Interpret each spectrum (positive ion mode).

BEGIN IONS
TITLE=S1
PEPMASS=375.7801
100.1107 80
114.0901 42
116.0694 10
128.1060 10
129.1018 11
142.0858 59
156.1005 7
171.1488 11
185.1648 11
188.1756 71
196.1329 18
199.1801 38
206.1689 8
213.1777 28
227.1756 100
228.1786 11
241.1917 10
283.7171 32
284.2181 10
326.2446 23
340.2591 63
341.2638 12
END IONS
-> Low-mass fragments fit 116.0694 C5H10NO2+, 100.1107 C6H14N+. Retention 5.6 min.

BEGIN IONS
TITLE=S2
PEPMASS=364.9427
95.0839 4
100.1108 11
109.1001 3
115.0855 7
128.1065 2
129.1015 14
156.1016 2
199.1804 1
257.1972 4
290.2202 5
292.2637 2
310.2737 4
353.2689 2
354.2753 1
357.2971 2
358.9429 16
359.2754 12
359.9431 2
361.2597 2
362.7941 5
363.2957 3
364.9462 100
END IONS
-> Low-mass fragments fit 115.0855 C5H11N2O+, 100.1108 C6H14N+. Retention 5.8 min.

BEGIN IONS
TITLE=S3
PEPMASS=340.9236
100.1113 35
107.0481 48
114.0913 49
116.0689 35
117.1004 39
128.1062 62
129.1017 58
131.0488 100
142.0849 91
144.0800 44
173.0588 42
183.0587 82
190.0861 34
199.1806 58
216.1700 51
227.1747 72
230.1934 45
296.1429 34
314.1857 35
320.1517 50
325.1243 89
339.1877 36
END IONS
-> Low-mass fragments fit 117.1004 C5H13N2O+, 116.0689 C5H10NO2+, 100.1113 C6H14N+. Retention 6.0 min.

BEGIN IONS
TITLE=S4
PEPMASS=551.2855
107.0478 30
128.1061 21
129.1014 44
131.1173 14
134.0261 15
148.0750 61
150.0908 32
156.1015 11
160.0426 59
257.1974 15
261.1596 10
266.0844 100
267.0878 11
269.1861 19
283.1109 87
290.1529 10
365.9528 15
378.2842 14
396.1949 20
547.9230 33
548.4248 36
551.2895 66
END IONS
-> Ranked ion formulas (unconfirmed): C33H40N2NaO4+ (82% of fragment height). Retention 6.0 min.

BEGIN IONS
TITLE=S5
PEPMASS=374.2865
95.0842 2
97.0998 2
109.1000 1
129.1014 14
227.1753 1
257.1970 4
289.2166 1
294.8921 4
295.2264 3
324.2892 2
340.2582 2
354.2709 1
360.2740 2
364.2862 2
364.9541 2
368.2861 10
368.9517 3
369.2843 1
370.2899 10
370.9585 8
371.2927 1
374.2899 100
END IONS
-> Low-mass fragments fit 97.0998 C7H13+. Retention 6.0 min.

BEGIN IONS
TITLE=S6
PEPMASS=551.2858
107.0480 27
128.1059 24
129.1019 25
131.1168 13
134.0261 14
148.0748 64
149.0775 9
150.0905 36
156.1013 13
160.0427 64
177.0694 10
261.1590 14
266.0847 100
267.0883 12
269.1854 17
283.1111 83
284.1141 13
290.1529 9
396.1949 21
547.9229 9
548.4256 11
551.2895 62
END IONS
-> Ranked ion formulas (unconfirmed): C27H43N4O6S+ (97% of fragment height). Retention 5.6 min.

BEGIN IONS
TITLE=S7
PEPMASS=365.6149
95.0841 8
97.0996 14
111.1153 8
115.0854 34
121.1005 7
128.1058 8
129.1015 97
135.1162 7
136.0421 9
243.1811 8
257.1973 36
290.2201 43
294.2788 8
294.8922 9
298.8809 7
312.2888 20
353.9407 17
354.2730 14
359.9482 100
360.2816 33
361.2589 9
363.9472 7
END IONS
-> Low-mass fragments fit 115.0854 C5H11N2O+, 111.1153 C8H15+, 97.0996 C7H13+. Retention 6.0 min.

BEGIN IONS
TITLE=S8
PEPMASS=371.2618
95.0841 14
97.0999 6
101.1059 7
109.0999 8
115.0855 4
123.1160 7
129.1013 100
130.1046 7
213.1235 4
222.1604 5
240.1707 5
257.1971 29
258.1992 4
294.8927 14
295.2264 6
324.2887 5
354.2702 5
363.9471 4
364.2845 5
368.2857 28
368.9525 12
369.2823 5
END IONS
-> Best ion formula, uncertain: C23H35N2O2+. (p = 0.72). Retention 5.9 min.
Peak formulas, by exact mass: 257.1971 = C17H25N2+; 240.1707 = C17H22N+; 123.1160 = C9H15+; 109.0999 = C8H13+; 101.1059 = C5H13N2+; 97.0999 = C7H13+; 95.0841 = C7H11+

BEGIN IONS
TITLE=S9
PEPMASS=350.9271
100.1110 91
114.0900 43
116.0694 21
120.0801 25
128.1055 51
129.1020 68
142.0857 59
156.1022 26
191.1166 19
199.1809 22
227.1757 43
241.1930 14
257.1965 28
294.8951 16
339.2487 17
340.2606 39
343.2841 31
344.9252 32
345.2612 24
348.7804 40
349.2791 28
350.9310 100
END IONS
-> Low-mass fragments fit 116.0694 C5H10NO2+, 100.1110 C6H14N+. Retention 5.9 min.

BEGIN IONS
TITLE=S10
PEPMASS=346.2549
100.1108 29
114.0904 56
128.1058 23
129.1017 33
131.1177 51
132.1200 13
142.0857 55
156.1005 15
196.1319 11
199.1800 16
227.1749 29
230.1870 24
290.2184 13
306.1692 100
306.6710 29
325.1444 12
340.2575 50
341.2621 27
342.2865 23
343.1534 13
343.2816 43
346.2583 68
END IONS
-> Low-mass fragments fit 100.1108 C6H14N+. Retention 5.8 min.

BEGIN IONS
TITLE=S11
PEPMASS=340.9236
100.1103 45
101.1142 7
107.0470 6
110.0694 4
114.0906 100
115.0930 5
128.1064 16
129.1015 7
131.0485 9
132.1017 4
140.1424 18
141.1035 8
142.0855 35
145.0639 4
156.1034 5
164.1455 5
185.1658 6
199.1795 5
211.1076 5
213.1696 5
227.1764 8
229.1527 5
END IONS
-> Low-mass fragments fit 140.1424 C9H18N+, 100.1103 C6H14N+. Retention 5.7 min.

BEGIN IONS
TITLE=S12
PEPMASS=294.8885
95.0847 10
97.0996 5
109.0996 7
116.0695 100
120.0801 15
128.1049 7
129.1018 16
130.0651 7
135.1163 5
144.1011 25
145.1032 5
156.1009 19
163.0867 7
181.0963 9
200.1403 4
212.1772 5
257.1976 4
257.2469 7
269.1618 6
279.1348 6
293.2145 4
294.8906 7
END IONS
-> Not annotated. Retention 5.7 min.

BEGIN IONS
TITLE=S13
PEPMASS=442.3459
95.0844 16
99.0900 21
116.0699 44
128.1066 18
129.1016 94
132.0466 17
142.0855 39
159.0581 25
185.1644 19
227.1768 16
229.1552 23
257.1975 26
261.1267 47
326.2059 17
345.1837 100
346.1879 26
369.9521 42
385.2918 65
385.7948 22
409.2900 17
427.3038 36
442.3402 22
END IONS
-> Low-mass fragments fit 116.0699 C5H10NO2+, 99.0900 C5H11N2+. Retention 5.6 min.

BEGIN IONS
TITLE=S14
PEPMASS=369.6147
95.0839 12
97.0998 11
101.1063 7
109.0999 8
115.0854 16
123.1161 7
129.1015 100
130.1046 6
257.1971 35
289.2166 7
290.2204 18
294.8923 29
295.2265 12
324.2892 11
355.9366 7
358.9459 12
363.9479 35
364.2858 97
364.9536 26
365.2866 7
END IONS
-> Low-mass fragments fit 115.0854 C5H11N2O+, 101.1063 C5H13N2+, 97.0998 C7H13+. Retention 5.9 min.

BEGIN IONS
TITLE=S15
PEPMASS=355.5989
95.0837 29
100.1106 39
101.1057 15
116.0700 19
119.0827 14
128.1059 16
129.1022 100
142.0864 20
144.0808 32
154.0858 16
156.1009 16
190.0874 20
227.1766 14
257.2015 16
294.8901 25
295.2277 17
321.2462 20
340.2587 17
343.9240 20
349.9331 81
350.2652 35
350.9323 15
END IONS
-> Low-mass fragments fit 116.0700 C5H10NO2+, 101.1057 C5H13N2+, 100.1106 C6H14N+. Retention 6.0 min.

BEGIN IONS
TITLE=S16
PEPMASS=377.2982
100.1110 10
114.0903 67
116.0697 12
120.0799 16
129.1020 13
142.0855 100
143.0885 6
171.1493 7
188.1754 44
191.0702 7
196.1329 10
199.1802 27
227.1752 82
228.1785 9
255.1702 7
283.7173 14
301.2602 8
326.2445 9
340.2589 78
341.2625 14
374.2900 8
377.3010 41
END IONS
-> Low-mass fragments fit 116.0697 C5H10NO2+, 100.1110 C6H14N+. Retention 5.8 min.

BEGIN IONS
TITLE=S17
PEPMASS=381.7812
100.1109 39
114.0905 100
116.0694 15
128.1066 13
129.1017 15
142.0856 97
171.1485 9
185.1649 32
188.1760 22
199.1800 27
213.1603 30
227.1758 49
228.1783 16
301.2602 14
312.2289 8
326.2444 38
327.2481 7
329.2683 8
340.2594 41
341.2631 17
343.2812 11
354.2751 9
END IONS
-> Low-mass fragments fit 116.0694 C5H10NO2+, 100.1109 C6H14N+. Retention 5.6 min.

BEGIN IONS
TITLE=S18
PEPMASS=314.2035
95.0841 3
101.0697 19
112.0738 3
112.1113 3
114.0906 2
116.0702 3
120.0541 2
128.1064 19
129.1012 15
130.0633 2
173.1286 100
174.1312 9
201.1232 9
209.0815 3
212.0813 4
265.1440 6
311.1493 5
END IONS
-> Best ion formula, uncertain: C15H28N3O4+. This spectrum alone may not be enough to confirm it. (p = 0.58). Retention 5.7 min.
Peak formulas, by exact mass: 201.1232 = C9H17N2O3+; 173.1286 = C8H17N2O2+; 128.1064 = C7H14NO+; 101.0697 = C4H9N2O+

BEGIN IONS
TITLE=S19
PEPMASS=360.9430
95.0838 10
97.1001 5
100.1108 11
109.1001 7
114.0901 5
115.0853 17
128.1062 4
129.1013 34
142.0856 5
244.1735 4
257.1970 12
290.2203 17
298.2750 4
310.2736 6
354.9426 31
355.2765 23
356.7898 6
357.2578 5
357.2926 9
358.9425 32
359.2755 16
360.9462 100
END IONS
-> Low-mass fragments fit 115.0853 C5H11N2O+, 100.1108 C6H14N+, 97.1001 C7H13+. Retention 5.7 min.

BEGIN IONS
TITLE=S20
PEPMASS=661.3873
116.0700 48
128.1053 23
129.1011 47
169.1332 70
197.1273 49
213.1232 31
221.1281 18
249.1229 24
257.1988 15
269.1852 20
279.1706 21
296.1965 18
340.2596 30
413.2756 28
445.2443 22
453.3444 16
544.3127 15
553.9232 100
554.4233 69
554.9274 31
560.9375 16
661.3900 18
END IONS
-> Low-mass fragments fit 116.0700 C5H10NO2+. Retention 6.1 min.

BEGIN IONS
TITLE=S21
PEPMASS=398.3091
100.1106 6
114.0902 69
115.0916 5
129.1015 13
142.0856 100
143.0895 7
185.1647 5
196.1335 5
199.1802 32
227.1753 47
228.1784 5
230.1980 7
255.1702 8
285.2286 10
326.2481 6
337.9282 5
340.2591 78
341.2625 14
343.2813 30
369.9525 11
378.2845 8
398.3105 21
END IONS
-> Low-mass fragments fit 100.1106 C6H14N+. Retention 6.1 min.

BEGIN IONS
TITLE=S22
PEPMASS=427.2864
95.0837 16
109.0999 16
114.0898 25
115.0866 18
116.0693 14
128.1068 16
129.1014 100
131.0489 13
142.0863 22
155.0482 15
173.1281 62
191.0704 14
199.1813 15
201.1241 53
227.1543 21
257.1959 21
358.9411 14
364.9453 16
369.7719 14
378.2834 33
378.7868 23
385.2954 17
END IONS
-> Best ion formula, uncertain: C21H39N4O5+. Another ion of the same compound would help confirm this. (p = 0.74). Retention 5.8 min.
Peak formulas, by exact mass: 257.1959 = C12H25N4O2+; 227.1543 = C15H19N2+; 199.1813 = C11H23N2O+; 191.0704 = C11H11O3+; 173.1281 = C8H17N2O2+; 155.0482 = C11H7O+; 142.0863 = C7H12NO2+; 131.0489 = C9H7O+; 128.1068 = C7H14NO+; 116.0693 = C5H10NO2+; 115.0866 = C5H11N2O+; 114.0898 = C6H12NO+; 109.0999 = C8H13+; 95.0837 = C7H11+

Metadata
Organism or sample type: Photorhabdus or Xenorhabdus
Instrument: impact
Preparation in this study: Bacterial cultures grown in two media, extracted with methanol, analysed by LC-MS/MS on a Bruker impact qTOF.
Extract: methanol
Material: bacterial culture extract
Method: Bruker impact qTOF LC-MS/MS
Data set: PhotoXeno Thai screen
Repository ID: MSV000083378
